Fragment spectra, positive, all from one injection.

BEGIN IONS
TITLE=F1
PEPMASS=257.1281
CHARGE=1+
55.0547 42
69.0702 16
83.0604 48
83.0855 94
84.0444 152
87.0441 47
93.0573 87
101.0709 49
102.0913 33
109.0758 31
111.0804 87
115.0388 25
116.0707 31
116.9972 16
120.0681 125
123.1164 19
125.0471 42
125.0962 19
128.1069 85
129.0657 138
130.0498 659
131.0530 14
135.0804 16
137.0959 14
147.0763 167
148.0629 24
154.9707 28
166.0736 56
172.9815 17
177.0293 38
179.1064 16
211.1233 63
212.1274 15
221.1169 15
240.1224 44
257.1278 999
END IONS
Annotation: Ion formula probably C15H17N2O2+. It comes off at 2.7 min.

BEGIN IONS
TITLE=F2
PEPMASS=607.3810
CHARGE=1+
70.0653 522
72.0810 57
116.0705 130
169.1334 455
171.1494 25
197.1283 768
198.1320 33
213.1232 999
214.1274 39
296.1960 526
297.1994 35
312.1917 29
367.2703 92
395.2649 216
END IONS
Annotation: [M+H]+ of C30H50N6O7; a weak lead is CC(C)C(NC(=O)C1CCCN1)C(=O)NC(C(=O)NC(C(=O)N1CCCC1C(=O)N1CCCC1C(=O)O)C(C)C)C(C)C or something close to it. Class: Polypeptides. Estimated probability 0.62. It comes off at 2.7 min.
Chance of each structure for C30H50N6O7 [M+H]+: 0.62 CC(C)C(NC(=O)C1CCCN1)C(=O)NC(C(=O)NC(C(=O)N1CCCC1C(=O)N1CCCC1C(=O)O)C(C)C)C(C)C | 0.38 something else
Peaks: 395.2649 C20H35N4O4+ | 296.1960 C15H26N3O3+ | 213.1232 C10H17N2O3+ | 197.1283 C10H17N2O2+ | 169.1334 C9H17N2O+ | 116.0705 C5H10NO2+ | 72.0810 C4H10N+ | 70.0653 C4H8N+

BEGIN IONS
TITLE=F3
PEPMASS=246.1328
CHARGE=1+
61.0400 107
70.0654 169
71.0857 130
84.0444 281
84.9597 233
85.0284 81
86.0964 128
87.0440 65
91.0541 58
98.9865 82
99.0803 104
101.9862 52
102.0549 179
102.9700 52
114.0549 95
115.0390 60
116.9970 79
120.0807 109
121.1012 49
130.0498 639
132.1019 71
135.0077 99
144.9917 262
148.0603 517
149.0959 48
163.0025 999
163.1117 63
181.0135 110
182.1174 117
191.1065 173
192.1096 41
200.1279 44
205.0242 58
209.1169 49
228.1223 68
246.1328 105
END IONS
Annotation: Tentatively Glu-C6:0, CCCCCC(=O)NC(CCC(=O)O)C(=O)O (C11H19NO5, [M+H]+). Estimated probability 0.57. It comes off at 2.7 min.
Chance of each structure for C11H19NO5 [M+H]+: 0.57 Glu-C6:0, CCCCCC(=O)NC(CCC(=O)O)C(=O)O | 0.43 something else
Peaks: 246.1328 precursor | 228.1223 C11H18NO4+ (loss of H2O) | 200.1279 C10H18NO3+ (loss of CH2O2) | 182.1174 C10H16NO2+ (loss of CH2O2 + H2O) | 149.0959 C10H13O+ (loss of CH7NO4) | 148.0603 C5H10NO4+ (loss of C6H10O) | 132.1019 C6H14NO2+ | 130.0498 C5H8NO3+ | 121.1012 C9H13+ | 120.0807 C8H10N+ | 115.0390 C5H7O3+ | 114.0549 C5H8NO2+ | 102.0549 C4H8NO2+ | 99.0803 C6H11O+ | 91.0541 C7H7+ | 87.0440 C4H7O2+ | 86.0964 C5H12N+ | 85.0284 C4H5O2+ | 84.0444 C4H6NO+ | 71.0857 C5H11+ | 70.0654 C4H8N+

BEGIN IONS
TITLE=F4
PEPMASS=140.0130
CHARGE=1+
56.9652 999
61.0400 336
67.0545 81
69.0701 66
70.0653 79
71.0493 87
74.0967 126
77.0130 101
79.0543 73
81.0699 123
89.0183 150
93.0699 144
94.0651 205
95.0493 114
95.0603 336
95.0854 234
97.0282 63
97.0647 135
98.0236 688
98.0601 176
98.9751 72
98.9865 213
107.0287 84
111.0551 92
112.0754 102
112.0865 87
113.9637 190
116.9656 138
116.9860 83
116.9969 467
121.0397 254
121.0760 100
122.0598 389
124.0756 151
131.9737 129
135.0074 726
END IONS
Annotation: Formula: undetermined. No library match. It comes off at 2.7 min.

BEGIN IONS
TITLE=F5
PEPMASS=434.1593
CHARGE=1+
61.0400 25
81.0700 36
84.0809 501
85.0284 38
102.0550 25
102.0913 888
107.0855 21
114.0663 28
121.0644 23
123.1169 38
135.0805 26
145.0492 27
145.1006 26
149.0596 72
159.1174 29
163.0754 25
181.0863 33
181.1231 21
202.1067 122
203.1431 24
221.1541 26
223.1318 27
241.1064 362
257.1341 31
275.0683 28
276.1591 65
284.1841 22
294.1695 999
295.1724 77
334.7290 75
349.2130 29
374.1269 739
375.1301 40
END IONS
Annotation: By mass alone: 102.0913 C5H12NO+, 84.0809 C5H10N+. Formula candidates: C17H28N3O8S+ (score 0.25, explains 91%). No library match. It comes off at 2.8 min.

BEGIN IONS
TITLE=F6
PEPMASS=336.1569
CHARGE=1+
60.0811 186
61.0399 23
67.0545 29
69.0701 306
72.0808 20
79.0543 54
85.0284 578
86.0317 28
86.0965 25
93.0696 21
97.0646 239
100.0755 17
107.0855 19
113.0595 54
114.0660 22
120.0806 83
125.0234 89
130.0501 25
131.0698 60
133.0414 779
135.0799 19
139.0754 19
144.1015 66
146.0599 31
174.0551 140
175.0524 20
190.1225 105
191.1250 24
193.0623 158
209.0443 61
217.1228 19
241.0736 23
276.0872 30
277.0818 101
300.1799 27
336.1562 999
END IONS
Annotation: Formula candidates: C14H27NO6P+ (score 0.53, explains 91%). The first would be C14H26NO6P as [M+H]+. If C14H27NO6P+: main product ions: 193.0623 C7H14O4P+, 190.1225 C12H16NO+, 174.0551 C10H8NO2+, 144.1015 C7H14NO2+, 131.0698 C6H11O3+, 125.0234 C6H5O3+, 120.0806 C8H10N+, 113.0595 C6H9O2+, 97.0646 C6H9O+, 85.0284 C4H5O2+, 79.0543 C6H7+, 69.0701 C5H9+, 60.0811 C3H10N+. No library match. It comes off at 2.7 min.

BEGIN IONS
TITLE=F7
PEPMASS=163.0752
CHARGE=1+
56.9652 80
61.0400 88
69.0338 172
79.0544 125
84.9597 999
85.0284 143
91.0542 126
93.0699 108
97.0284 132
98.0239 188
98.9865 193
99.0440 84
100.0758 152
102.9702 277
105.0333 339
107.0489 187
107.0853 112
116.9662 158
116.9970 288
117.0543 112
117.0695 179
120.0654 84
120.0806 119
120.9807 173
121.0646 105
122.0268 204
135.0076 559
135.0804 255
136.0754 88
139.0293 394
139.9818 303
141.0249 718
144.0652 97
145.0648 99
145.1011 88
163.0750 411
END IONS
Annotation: Neutral losses: CO to 135.0804, C2H2O to 121.0646, CH2O2 to 117.0695, C6H6 to 85.0284. By mass alone: 135.0804 C9H11O+, 121.0646 C8H9O+, 117.0695 C9H9+, 107.0853 C8H11+, 107.0489 C7H7O+, 100.0758 C5H10NO+, 97.0284 C5H5O2+, 93.0699 C7H9+, 91.0542 C7H7+, 85.0284 C4H5O2+, 79.0544 C6H7+, 69.0338 C4H5O+. Formula: undetermined. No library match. It comes off at 2.7 min.

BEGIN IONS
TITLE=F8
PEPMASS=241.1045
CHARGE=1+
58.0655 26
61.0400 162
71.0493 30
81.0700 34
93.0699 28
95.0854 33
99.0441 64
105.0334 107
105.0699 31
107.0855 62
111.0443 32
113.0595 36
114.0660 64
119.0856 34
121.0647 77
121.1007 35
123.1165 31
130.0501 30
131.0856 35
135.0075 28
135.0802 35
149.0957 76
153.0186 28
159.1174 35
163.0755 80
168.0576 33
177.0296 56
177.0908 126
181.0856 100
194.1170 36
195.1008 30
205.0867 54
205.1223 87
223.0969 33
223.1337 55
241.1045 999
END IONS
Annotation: Ion C10H18NaO5+, likely [M+Na]+ of C10H18O5; structure open. This ion alone may not settle the call. Estimated probability 0.93. It comes off at 2.7 min.
Peaks: 241.1045 precursor | 181.0856 C10H13O3+ (loss of H5NaO2) | 163.0755 C10H11O2+ (loss of H7NaO3) | 149.0957 C10H13O+ (loss of H5NaO4) | 135.0802 C9H11O+ | 131.0856 C10H11+ | 123.1165 C9H15+ | 121.1007 C9H13+ | 121.0647 C8H9O+ | 119.0856 C9H11+ | 113.0595 C6H9O2+ | 111.0443 C6H7O2+ | 107.0855 C8H11+ | 105.0699 C8H9+ | 105.0334 C7H5O+ | 99.0441 C5H7O2+ | 95.0854 C7H11+ | 93.0699 C7H9+ | 81.0700 C6H9+ | 71.0493 C4H7O+

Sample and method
Sample origin: Homo sapiens
MS platform: Q Exactive
Study design: Urine from children with or without type 1 diabetes and with normal weight or overweight was profiled by untargeted LC-MS/MS. The dataset served as a test set for Ion Identity Molecular Networking. Solvent blanks were included.
Method: C18 RP-UHPLC, positive mode, Q Exactive
Material: urine
Title: IIN - Seed Urine Data
